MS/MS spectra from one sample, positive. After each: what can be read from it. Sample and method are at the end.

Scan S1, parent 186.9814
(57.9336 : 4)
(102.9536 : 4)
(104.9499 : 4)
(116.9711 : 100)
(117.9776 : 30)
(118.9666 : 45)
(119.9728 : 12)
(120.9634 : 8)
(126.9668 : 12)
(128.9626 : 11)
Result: Reads as inorganic or metal-containing ion. (p = 0.80). RT = 10.9 min

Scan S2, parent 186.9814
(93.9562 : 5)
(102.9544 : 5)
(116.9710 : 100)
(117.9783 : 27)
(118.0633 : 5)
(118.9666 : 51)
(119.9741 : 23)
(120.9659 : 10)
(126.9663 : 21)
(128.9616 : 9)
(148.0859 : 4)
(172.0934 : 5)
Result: Reads as inorganic or metal-containing ion. (p = 0.80). RT = 11.3 min

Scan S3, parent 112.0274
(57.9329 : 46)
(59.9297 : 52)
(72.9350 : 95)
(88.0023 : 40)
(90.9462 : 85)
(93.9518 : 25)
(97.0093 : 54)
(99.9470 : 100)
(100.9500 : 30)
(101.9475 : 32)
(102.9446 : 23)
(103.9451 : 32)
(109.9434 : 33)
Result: Reads as inorganic or metal-containing ion. This scan alone may not settle the call. (p = 0.74). RT = 12.3 min

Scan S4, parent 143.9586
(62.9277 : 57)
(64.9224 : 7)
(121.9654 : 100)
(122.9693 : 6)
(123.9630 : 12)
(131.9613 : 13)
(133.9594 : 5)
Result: Reads as inorganic or metal-containing ion. (p = 0.80). RT = 11.2 min

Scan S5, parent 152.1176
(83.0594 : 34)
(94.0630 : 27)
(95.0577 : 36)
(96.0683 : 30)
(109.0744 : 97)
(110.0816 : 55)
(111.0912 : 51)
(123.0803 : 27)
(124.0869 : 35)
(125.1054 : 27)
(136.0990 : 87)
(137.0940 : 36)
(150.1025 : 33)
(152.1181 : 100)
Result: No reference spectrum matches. No formula scored well. Losses from the precursor: C2H4 to 124.0869. Small ions: 111.0912 C6H11N2+. RT = 12.1 min

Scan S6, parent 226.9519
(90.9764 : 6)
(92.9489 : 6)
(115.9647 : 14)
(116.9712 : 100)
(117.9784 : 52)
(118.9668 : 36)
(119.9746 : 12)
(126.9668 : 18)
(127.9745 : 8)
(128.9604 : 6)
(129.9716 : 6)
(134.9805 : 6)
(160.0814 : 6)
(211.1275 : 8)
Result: Reads as inorganic or metal-containing ion. (p = 0.80). RT = 10.9 min

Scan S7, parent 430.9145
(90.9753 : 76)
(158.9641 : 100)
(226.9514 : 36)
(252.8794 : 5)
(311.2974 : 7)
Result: Probably not a sample metabolite as such: salt cluster ion, C6H6O12Na7+. (p = 0.84). RT = 12.2 min

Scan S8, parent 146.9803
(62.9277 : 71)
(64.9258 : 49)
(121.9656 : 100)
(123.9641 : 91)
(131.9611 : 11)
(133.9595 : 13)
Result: Reads as inorganic or metal-containing ion. (p = 0.80). RT = 12.1 min

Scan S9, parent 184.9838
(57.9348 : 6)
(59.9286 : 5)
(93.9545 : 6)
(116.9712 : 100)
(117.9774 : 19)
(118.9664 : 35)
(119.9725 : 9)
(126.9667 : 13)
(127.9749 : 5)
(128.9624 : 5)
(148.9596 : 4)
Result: Reads as inorganic or metal-containing ion. (p = 0.80). RT = 11.2 min

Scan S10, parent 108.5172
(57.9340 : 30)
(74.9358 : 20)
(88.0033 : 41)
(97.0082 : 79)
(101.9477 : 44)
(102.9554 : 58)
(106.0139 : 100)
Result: Reads as inorganic or metal-containing ion. This scan alone may not settle the call. (p = 0.73). RT = 12.2 min

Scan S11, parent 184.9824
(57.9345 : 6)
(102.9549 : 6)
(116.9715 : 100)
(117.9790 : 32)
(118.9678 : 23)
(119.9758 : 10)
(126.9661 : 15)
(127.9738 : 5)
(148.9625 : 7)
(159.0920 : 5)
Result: Reads as inorganic or metal-containing ion. (p = 0.80). RT = 11.7 min

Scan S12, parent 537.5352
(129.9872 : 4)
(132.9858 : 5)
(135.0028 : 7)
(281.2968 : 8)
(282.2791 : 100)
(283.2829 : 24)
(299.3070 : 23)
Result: Tentatively N-[2-(hexadecanoylamino)ethyl]hexadecanamide, CCCCCCCCCCCCCCCC(=O)NCCNC(=O)CCCCCCCCCCCCCCC or a related isomer (C34H68N2O2, [M+H]+). Class: Fatty Acyls. This scan alone may not settle the call. (p = 0.67). RT = 11.5 min.
Peaks:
  282.2791: C18H36NO+
  299.3070: C18H39N2O+
Candidates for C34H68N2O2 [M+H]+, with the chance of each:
  N-[2-(hexadecanoylamino)ethyl]hexadecanamide, CCCCCCCCCCCCCCCC(=O)NCCNC(=O)CCCCCCCCCCCCCCC, p=0.67
  something else, p=0.33

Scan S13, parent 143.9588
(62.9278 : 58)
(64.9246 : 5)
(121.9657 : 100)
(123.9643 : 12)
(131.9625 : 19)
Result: Reads as inorganic or metal-containing ion. (p = 0.80). RT = 11.8 min

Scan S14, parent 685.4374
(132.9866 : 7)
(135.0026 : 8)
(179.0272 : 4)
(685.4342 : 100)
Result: Ion formula probably C42H63NaO4P+. Another ion of the same compound would help confirm this. RT = 11.4 min

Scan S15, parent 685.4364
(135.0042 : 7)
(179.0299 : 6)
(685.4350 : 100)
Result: Ion formula probably C42H63NaO4P+. Another ion of the same compound would help confirm this. RT = 11.4 min

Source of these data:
Source given for the study: food metagenome
Acquired on: maXis
Preparation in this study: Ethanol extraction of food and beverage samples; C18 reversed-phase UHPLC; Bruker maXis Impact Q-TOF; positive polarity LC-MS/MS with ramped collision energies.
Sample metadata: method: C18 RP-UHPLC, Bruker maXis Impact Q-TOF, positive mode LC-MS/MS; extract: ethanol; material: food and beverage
Project: Global Foodomics dataset 3500
